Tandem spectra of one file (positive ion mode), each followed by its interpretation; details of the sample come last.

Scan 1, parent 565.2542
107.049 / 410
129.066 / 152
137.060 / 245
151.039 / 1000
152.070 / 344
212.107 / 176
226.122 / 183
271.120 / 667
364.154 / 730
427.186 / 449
Fragments with one fitting formula: 151.039 C8H7O3+, 129.066 C5H9N2O2+, 107.049 C7H7O+. Formula: undetermined. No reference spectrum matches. Collision energy 27.5.

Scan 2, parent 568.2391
103.055 / 55 C8H7+
107.049 / 46 C7H7O+
120.081 / 1000 C8H10N+
166.086 / 547 C9H12NO2+
Ion formula probably C27H38NO12+. Collision energy 27.5.
Possible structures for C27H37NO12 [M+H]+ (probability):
- COCCOC(=O)C(Cc1ccccc1)NC(=O)CCC(=O)C(C)OC(=O)C(C)OC(=O)C(C)OC(=O)C(C)O 0.13
- other 0.87

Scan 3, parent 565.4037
81.071 / 380 C6H9+
91.055 / 338 C7H7+
105.070 / 674 C8H9+
107.050 / 1000 C7H7O+
107.086 / 413 C8H11+
108.053 / 367
119.086 / 639 C9H11+
121.101 / 455 C9H13+
133.101 / 582 C10H13+
565.404 / 923 precursor
Tentatively CC(C#CC1=C(C)CC(O)CC1(C)C)=CC=CC(C)=CC=CC=C(C)C=CC=C(C)C#CC1C(C)=CC(O)CC1(C)C or a related isomer (C40H52O2, [M+H]+). Collision energy 27.5.
Possible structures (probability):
- violaxanthin, CC(C=CC=C(C)C=CC12OC1(C)CC(O)CC2(C)C)=CC=CC=C(C)C=CC=C(C)C=CC12OC1(C)CC(O)CC2(C)C as [M+H-2H2O]+ 0.05
- CC(C#CC1=C(C)CC(O)CC1(C)C)=CC=CC(C)=CC=CC=C(C)C=CC=C(C)C#CC1C(C)=CC(O)CC1(C)C as [M+H]+ 0.05
- other 0.90

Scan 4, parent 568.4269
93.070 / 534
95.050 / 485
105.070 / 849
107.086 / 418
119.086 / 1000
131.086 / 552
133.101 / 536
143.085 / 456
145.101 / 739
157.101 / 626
Fragments with one fitting formula: 157.101 C12H13+, 145.101 C11H13+, 143.085 C11H11+, 133.101 C10H13+, 131.086 C10H11+, 119.086 C9H11+, 107.086 C8H11+, 105.070 C8H9+, 95.050 C6H7O+, 93.070 C7H9+. Tentative formulas, best first: C38H54N3O+ 0.09. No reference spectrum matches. Collision energy 27.5.

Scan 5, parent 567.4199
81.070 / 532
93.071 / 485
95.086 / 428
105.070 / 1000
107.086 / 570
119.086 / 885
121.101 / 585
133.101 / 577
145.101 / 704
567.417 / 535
Fragments with one fitting formula: 145.101 C11H13+, 133.101 C10H13+, 121.101 C9H13+, 119.086 C9H11+, 107.086 C8H11+, 105.070 C8H9+, 95.086 C7H11+, 93.071 C7H9+, 81.070 C6H9+. Formula: undetermined. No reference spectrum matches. Collision energy 27.5.

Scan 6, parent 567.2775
67.055 / 16 C5H7+
70.031 / 15
81.070 / 13 C6H9+
107.050 / 25 C7H7O+
109.101 / 11 C8H13+
203.053 / 14 C6H12NaO6+
259.078 / 19
363.220 / 22
405.227 / 19 C21H34NaO6+
567.276 / 1000 precursor
Ion formula probably C27H44NaO11+. Collision energy 27.5.

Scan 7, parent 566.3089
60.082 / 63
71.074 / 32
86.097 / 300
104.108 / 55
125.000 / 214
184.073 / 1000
Fragments with one fitting formula: 104.108 C5H14NO+, 86.097 C5H12N+. Tentative formulas, best first: C26H49NO10P+ 0.47; C31H45NNaO7+ 0.39. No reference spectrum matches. Collision energy 27.5.

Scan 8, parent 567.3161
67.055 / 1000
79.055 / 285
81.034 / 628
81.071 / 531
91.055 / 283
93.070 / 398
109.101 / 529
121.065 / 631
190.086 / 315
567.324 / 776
Fragments with one fitting formula: 121.065 C8H9O+, 109.101 C8H13+, 93.070 C7H9+, 91.055 C7H7+, 81.071 C6H9+, 81.034 C5H5O+, 79.055 C6H7+. Formula: undetermined. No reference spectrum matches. Collision energy 27.5.

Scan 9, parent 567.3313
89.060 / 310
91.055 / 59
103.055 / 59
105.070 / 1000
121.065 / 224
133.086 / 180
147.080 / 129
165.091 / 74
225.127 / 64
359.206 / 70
Tentative formulas, best first: C34H47O7+ 0.87. Assuming C34H47O7+: fragment formulas: 225.127 C16H17O+, 165.091 C10H13O2+, 147.080 C10H11O+, 121.065 C8H9O+, 105.070 C8H9+, 103.055 C8H7+, 91.055 C7H7+. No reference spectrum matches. Collision energy 27.5.

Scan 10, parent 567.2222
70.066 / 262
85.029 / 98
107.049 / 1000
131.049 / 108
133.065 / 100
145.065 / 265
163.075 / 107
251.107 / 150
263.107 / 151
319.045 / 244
Fragments with one fitting formula: 145.065 C10H9O+, 131.049 C9H7O+, 107.049 C7H7O+, 85.029 C4H5O2+. Formula: undetermined. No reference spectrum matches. Collision energy 27.5.

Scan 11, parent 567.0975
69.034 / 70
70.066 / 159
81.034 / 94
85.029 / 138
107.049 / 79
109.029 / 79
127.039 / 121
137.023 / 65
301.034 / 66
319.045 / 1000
Fragments with one fitting formula: 127.039 C6H7O3+, 109.029 C6H5O2+, 107.049 C7H7O+, 85.029 C4H5O2+, 81.034 C5H5O+. Formula: undetermined. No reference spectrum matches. Collision energy 27.5.

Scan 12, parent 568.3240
60.082 / 56 C3H10N+
86.097 / 291 C5H12N+
104.108 / 52 C5H14NO+
125.000 / 192 C2H6O4P+
184.073 / 1000 C5H15NO4P+
Tentatively the lipid PC 18:1;O2 (C26H50NO10P, [M+H]+). Collision energy 27.5.

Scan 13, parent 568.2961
81.034 / 251 C5H5O+
86.061 / 376 C4H8NO+
87.045 / 241 C4H7O2+
104.071 / 304 C4H10NO2+
149.096 / 250 C10H13O+
193.122 / 337 C12H17O2+
285.170 / 287 C15H25O5+
362.217 / 227
388.232 / 1000
550.286 / 995 C25H44NO12+
The ion is C25H46NO13+. Collision energy 27.5.

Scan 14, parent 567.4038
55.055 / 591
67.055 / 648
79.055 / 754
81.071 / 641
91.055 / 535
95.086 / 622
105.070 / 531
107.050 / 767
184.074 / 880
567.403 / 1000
Fragments with one fitting formula: 107.050 C7H7O+, 105.070 C8H9+, 95.086 C7H11+, 91.055 C7H7+, 81.071 C6H9+. Formula: undetermined. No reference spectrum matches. Collision energy 27.5.

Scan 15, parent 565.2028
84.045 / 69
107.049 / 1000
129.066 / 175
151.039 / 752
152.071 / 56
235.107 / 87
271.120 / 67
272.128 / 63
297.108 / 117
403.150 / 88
Fragments with one fitting formula: 152.071 C8H10NO2+, 151.039 C8H7O3+, 129.066 C5H9N2O2+, 107.049 C7H7O+, 84.045 C4H6NO+. Formula: undetermined. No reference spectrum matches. Collision energy 27.5.

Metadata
Organism listed for the study: Cucurbita moschata
Acquired on: Q Exactive
Title: Reference metabolome of Cucurbita moschata, several tissues, redundant spectra removed
